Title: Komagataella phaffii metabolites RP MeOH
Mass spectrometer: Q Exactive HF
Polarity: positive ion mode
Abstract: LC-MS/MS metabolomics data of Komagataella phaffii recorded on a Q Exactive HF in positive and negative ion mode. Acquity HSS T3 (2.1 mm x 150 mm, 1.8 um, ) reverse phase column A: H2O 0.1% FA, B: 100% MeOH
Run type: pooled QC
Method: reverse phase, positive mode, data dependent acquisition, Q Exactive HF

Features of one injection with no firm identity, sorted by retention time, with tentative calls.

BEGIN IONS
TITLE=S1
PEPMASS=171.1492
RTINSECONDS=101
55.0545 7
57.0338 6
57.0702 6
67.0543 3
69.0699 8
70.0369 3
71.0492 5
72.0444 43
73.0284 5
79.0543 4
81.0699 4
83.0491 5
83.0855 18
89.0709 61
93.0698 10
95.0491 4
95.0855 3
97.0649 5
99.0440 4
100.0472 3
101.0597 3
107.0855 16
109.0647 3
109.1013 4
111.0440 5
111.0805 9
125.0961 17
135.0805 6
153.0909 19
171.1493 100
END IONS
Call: Tentatively 3-Cyclohexyl-1,1-dimethylurea, CN(C)C(=O)NC1CCCCC1 or a related isomer (C9H18N2O, [M+H]+). This scan alone may not settle the call. Estimated probability 0.51.
Assigned peaks: 171.1493 precursor; 125.0961 C8H13O+ (loss of CH6N2); 111.0805 C7H11O+ (loss of C2H8N2); 109.1013 C8H13+ (loss of CH6N2O); 107.0855 C8H11+ (loss of CH8N2O); 97.0649 C6H9O+ (loss of C3H10N2); 95.0855 C7H11+ (loss of C2H8N2O); 93.0698 C7H9+ (loss of C2H10N2O); 89.0709 C3H9N2O+ (loss of C6H10); 83.0855 C6H11+ (loss of C3H8N2O); 83.0491 C5H7O+ (loss of C4H12N2); 81.0699 C6H9+ (loss of C3H10N2O); 79.0543 C6H7+ (loss of C3H12N2O); 72.0444 C3H6NO+ (loss of C6H13N); 71.0492 C4H7O+ (loss of C5H12N2); 69.0699 C5H9+ (loss of C4H10N2O); 67.0543 C5H7+ (loss of C4H12N2O); 57.0702 C4H9+ (loss of C5H10N2O); 57.0338 C3H5O+ (loss of C6H14N2); 55.0545 C4H7+ (loss of C5H12N2O)
Chance of each structure for C9H18N2O [M+H]+: 0.47 3-Cyclohexyl-1,1-dimethylurea, CN(C)C(=O)NC1CCCCC1; 0.04 N,N,4,4,6-pentamethyl-5,6-dihydro-1,3-oxazin-2-amine, CC1CC(C)(C)N=C(N(C)C)O1; 0.49 none of these

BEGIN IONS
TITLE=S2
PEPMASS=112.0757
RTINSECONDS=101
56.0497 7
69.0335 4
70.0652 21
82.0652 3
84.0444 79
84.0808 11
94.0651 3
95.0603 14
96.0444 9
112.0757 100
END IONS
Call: C6H10NO+; most likely C6H9NO as [M+H]+. No structure assigned. Estimated probability 0.77.
Assigned peaks: 112.0757 precursor; 96.0444 C5H6NO+ (loss of CH4); 94.0651 C6H8N+ (loss of H2O); 84.0808 C5H10N+ (loss of CO); 84.0444 C4H6NO+ (loss of C2H4); 82.0652 C5H8N+ (loss of CH2O); 70.0652 C4H8N+ (loss of C2H2O); 69.0335 C4H5O+ (loss of C2H5N); 56.0497 C3H6N+ (loss of C3H4O)

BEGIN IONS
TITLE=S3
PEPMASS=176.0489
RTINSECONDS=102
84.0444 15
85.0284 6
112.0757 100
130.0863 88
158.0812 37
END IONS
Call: Low-mass fragments fit 112.0757 C6H10NO+, 85.0284 C4H5O2+, 84.0444 C4H6NO+.

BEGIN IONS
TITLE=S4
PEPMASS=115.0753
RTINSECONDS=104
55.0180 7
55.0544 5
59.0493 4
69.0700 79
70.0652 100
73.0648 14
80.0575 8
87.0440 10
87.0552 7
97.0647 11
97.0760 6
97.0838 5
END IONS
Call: Precursor loses H2O to 97.0647, C2H2O to 73.0648, CH2O2 to 69.0700. Low-mass fragments fit 97.0647 C6H9O+, 87.0552 C3H7N2O+, 87.0440 C4H7O2+, 73.0648 C4H9O+, 70.0652 C4H8N+, 69.0700 C5H9+, 55.0544 C4H7+, 55.0180 C3H3O+.

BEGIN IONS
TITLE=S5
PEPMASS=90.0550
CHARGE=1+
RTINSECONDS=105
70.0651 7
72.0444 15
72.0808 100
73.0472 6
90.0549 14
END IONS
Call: Ion formula C3H8NO2+; adduct and structure open.

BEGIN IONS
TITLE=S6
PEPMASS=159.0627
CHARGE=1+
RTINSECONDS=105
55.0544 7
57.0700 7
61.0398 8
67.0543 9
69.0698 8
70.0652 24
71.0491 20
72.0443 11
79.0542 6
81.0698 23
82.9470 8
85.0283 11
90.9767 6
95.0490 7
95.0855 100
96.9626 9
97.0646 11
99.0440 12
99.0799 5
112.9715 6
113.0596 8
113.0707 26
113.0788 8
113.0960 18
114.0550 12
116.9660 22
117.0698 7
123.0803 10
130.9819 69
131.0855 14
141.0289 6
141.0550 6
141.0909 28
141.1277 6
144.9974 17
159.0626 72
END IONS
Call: Low-mass fragments fit 114.0550 C5H8NO2+, 113.0707 C5H9N2O+, 85.0283 C4H5O2+, 57.0700 C4H9+.

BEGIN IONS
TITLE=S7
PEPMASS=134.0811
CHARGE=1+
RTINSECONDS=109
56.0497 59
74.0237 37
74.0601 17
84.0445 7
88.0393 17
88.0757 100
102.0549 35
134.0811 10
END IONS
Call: Likely 2-amino-4-methoxybutanoic acid, COCCC(N)C(=O)O (C5H11NO3, [M+H]+). Likely class: Carboxylic acids and derivatives. Estimated probability 0.72.
Assigned peaks: 134.0811 precursor; 102.0549 C4H8NO2+ (loss of CH4O); 88.0757 C4H10NO+ (loss of CH2O2); 88.0393 C3H6NO2+ (loss of C2H6O); 84.0445 C4H6NO+ (loss of CH6O2); 74.0601 C3H8NO+ (loss of C2H4O2); 74.0237 C2H4NO2+ (loss of C3H8O); 56.0497 C3H6N+ (loss of C2H6O3)
Chance of each structure for C5H11NO3 [M+H]+: 0.72 2-amino-4-methoxybutanoic acid, COCCC(N)C(=O)O; 0.05 O-methyl-threonine, COC(C)C(N)C(=O)O; 0.23 none of these

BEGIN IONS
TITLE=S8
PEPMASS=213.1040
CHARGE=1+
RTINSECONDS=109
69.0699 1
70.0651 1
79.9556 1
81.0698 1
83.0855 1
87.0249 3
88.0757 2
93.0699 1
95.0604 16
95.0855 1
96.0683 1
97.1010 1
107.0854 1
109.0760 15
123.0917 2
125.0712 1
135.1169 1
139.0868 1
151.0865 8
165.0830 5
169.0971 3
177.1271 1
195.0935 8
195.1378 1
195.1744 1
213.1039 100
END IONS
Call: Precursor loses H2O to 195.0935. Low-mass fragments fit 151.0865 C8H11N2O+, 139.0868 C7H11N2O+, 125.0712 C6H9N2O+, 123.0917 C7H11N2+, 109.0760 C6H9N2+, 107.0854 C8H11+, 95.0855 C7H11+, 95.0604 C5H7N2+, 88.0757 C4H10NO+, 81.0698 C6H9+, 70.0651 C4H8N+, 69.0699 C5H9+.

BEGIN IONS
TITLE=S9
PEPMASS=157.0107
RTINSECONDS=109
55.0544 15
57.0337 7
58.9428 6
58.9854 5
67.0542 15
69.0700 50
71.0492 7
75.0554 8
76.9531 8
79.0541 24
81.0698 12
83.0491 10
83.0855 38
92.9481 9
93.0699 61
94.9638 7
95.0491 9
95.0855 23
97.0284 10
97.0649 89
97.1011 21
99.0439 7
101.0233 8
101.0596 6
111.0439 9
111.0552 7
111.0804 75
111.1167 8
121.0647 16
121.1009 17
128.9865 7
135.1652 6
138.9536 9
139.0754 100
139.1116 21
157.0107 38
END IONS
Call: Low-mass fragments fit 101.0233 C4H5O3+, 57.0337 C3H5O+.

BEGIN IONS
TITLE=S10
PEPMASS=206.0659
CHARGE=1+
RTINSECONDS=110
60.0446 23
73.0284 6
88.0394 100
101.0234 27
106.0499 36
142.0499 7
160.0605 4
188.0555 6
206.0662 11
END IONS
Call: Tentatively O-succinyl-serine, NC(COC(=O)CCC(=O)O)C(=O)O or a related isomer (C7H11NO6, [M+H]+). Estimated probability 0.52.
Assigned peaks: 206.0662 precursor; 188.0555 C7H10NO5+ (loss of H2O); 160.0605 C6H10NO4+ (loss of CH2O2); 142.0499 C6H8NO3+ (loss of CH2O2 + H2O); 106.0499 C3H8NO3+ (loss of C4H4O3); 101.0234 C4H5O3+ (loss of C3H7NO3); 88.0394 C3H6NO2+ (loss of C4H6O4); 73.0284 C3H5O2+ (loss of C4H7NO4); 60.0446 C2H6NO+ (loss of C5H6O5)
Chance of each structure for C7H11NO6 [M+H]+: 0.44 O-succinyl-serine, NC(COC(=O)CCC(=O)O)C(=O)O; 0.56 none of these

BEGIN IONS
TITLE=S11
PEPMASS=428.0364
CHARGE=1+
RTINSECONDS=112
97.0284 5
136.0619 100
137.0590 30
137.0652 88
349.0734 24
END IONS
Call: Likely Adenosine 5'-diphosphate, Nc1ncnc2c1ncn2C1OC(COP(=O)(O)OP(=O)(O)O)C(O)C1O (C10H15N5O10P2, [M+H]+). Likely class: Purine nucleotides. Another ion of the same compound would help confirm this. Estimated probability 0.72.
Assigned peaks: 136.0619 C5H6N5+ protonated adenine; 97.0284 C5H5O2+

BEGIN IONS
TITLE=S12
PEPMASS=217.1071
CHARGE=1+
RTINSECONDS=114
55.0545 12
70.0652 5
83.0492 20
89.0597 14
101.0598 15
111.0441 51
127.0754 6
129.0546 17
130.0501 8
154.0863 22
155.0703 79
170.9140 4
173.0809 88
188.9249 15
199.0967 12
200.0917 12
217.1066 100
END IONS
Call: Tentatively Lactone G (AA-DEG), O=C1CCCCC(=O)OCCOCCO1 or a related isomer (C10H16O5, [M+H]+). Estimated probability 0.60.
Assigned peaks: 217.1066 precursor; 199.0967 C10H15O4+ (loss of H2O); 173.0809 C8H13O4+ (loss of C2H4O); 155.0703 C8H11O3+ (loss of C2H6O2); 129.0546 C6H9O3+ (loss of C4H8O2); 127.0754 C7H11O2+ (loss of C3H6O3); 111.0441 C6H7O2+ (loss of C4H10O3); 101.0598 C5H9O2+ (loss of C5H8O3); 89.0597 C4H9O2+ (loss of C6H8O3); 83.0492 C5H7O+ (loss of C5H10O4); 55.0545 C4H7+ (loss of C6H10O5)
Chance of each structure for C10H16O5 [M+H]+: 0.39 Lactone G (AA-DEG), O=C1CCCCC(=O)OCCOCCO1; 0.61 none of these

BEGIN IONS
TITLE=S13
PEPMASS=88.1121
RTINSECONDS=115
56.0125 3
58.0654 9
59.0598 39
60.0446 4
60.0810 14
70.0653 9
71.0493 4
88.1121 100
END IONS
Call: C5H14N+; most likely C5H13N as [M+H]+. No structure assigned.

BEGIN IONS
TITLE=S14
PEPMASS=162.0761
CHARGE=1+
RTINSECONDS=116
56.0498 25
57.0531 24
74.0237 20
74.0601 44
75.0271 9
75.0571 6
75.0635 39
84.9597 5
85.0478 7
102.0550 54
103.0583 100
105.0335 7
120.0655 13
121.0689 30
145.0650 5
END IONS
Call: C6H12NO4+; most likely C6H11NO4 as [M+H]+. No structure assigned. Much of the strong signal is not assigned to this ion.

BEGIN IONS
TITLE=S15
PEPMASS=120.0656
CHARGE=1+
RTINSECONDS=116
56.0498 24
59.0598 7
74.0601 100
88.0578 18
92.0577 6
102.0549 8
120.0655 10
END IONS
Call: Precursor loses CH2O2 to 74.0601, CH2O2 + H2O to 56.0498. Tentative formulas, best first: C4H10NO3+ (54% of fragment height). Top candidate: [M+H]+ of C4H9NO3. Assuming C4H10NO3+: fragment formulas: 102.0549 C4H8NO2+, 74.0601 C3H8NO+, 56.0498 C3H6N+. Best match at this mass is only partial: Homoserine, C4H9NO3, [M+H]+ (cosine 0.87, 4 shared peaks).

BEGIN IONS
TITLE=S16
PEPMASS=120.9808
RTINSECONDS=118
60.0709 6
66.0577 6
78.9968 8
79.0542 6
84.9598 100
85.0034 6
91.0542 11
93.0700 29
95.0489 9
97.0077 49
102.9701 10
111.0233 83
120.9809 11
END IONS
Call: Precursor loses H2O to 102.9701, 2 H2O to 84.9598.
